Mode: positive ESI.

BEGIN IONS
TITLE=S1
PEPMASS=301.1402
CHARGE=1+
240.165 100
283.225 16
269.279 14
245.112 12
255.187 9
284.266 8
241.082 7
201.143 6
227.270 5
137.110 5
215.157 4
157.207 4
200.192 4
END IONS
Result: Ion formula probably C16H22NaO4+. A better scan would help confirm this. It comes off at 9.0 min.

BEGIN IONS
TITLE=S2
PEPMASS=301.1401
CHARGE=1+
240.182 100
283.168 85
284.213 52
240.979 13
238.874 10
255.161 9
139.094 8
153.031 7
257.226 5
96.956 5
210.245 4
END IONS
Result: Ion formula C16H22NaO4+; adduct and structure open. A better scan would help confirm this. Much of the strong signal is not assigned to this ion. It comes off at 8.9 min.

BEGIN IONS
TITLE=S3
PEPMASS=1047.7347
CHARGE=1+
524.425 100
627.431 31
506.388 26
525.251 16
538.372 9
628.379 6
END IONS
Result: Ion formula C52H109N2O14P2+; adduct and structure open. A better scan would help confirm this. Much of the strong signal is not assigned to this ion. It comes off at 9.1 min.

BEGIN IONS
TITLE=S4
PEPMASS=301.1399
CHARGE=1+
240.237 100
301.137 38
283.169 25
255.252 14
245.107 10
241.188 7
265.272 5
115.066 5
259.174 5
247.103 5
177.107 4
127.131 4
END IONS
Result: Ion formula C16H22NaO4+; adduct and structure open. Another ion of the same compound would help confirm this. It comes off at 9.2 min.

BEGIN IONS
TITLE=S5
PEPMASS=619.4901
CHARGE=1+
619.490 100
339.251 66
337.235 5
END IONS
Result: Ion formula probably C36H68NaO6+. A better scan would help confirm this. (p = 0.84). It comes off at 8.8 min.

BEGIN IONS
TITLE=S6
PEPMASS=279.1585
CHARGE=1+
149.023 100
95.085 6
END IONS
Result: Fragments: 149.023 C8H5O3+, 95.085 C7H11+. [M+H]+ of C16H22O4; a weak lead is Dibutyl phthalate, CCCCOC(=O)c1ccccc1C(=O)OCCCC or something close to it. Class: Benzene and substituted derivatives. (p = 0.52). It comes off at 9.2 min.
Ranked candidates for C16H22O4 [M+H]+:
  Dibutyl phthalate, CCCCOC(=O)c1ccccc1C(=O)OCCCC (0.52)
  Diisobutyl phthalate, CC(C)COC(=O)c1ccccc1C(=O)OCC(C)C (0.07)
  MEHP, CCCCC(CC)COC(=O)c1ccccc1C(=O)O (0.05)
  something else (0.36)

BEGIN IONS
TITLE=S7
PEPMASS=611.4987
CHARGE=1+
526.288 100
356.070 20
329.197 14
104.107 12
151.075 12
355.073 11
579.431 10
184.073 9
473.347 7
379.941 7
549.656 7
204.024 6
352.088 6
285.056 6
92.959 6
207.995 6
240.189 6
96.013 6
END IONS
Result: Small ions: 104.107 C5H14NO+. It comes off at 9.0 min.

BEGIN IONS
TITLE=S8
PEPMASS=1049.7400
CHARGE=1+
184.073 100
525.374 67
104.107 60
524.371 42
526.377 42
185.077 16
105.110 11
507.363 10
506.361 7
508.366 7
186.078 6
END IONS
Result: Ion formula probably C52H109N2O14P2+. The selected precursor is its M+2 isotope peak. It comes off at 9.1 min.

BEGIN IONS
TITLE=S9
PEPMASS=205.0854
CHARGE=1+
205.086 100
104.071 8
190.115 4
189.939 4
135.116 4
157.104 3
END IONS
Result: Ion formula probably C12H13O3+. It comes off at 9.3 min.

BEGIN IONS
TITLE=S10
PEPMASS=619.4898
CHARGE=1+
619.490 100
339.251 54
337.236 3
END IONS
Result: Fragments: 339.251 C18H36NaO4+, 337.236 C18H34NaO4+. Ion formula probably C36H68NaO6+. (p = 0.88). It comes off at 8.9 min.

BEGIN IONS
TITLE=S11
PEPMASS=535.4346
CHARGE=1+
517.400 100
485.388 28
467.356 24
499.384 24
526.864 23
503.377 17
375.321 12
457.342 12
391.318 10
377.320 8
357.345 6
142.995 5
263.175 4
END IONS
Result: Ion formula probably C33H59O5+. A better scan would help confirm this. Much of the strong signal is not assigned to this ion. It comes off at 9.1 min.

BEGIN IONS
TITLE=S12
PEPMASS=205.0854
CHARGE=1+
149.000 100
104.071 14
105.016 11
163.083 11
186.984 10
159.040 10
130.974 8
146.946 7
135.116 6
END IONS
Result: Ion formula probably C12H13O3+. A better scan would help confirm this. Much of the strong signal is not assigned to this ion. It comes off at 9.3 min.

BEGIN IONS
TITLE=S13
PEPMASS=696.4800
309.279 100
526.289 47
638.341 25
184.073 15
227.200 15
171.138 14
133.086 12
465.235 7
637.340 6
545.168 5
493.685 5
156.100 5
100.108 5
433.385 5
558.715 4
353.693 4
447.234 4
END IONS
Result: Small ions: 171.138 C10H19O2+, 133.086 C6H13O3+. It comes off at 9.3 min.

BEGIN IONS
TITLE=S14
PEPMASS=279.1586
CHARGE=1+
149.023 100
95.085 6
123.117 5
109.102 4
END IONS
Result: Fragments: 149.023 C8H5O3+, 95.085 C7H11+. [M+H]+ of C16H22O4; a weak lead is Dibutyl phthalate, CCCCOC(=O)c1ccccc1C(=O)OCCCC or something close to it. Class: Benzene and substituted derivatives. (p = 0.51). It comes off at 9.0 min.
Ranked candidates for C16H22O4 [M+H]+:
  Dibutyl phthalate, CCCCOC(=O)c1ccccc1C(=O)OCCCC (0.51)
  Diisobutyl phthalate, CC(C)COC(=O)c1ccccc1C(=O)OCC(C)C (0.07)
  MEHP, CCCCC(CC)COC(=O)c1ccccc1C(=O)O (0.05)
  something else (0.37)

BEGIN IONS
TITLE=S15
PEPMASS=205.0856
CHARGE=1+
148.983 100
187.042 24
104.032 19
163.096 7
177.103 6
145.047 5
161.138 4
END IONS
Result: Ion formula probably C12H13O3+. A better scan would help confirm this. Much of the strong signal is not assigned to this ion. It comes off at 8.8 min.

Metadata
Organism or sample type: Homo sapiens
Instrument: LTQ Velos ETD
This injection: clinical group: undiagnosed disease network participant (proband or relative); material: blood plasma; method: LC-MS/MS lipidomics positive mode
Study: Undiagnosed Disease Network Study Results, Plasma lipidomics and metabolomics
